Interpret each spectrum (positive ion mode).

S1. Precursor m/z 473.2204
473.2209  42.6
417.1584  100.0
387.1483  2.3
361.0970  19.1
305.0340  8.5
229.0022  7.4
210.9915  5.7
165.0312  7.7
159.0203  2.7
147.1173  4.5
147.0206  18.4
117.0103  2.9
Candidate ion formulas, none certain: C23H39O6P2+ 0.33. Mass differences fit C4H8 to 417.1584. tR 4.5 min.

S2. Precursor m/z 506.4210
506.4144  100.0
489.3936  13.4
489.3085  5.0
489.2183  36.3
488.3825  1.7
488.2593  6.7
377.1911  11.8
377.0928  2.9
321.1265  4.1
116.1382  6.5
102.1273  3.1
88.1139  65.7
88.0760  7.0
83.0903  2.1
Mass differences fit NH3 to 489.3936. Low-mass fragments fit 88.0760 C4H10NO+. tR 4.6 min.

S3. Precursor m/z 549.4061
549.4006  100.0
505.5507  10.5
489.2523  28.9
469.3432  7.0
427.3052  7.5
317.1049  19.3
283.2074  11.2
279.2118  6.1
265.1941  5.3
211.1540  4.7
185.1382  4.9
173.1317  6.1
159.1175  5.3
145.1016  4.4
Low-mass fragments fit 173.1317 C13H17+, 159.1175 C12H15+, 145.1016 C11H13+. tR 4.5 min.

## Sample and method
Species: Homo sapiens
Clinical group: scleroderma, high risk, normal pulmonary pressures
Material: plasma
Method: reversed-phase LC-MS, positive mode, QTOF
Treatment: rest
Title: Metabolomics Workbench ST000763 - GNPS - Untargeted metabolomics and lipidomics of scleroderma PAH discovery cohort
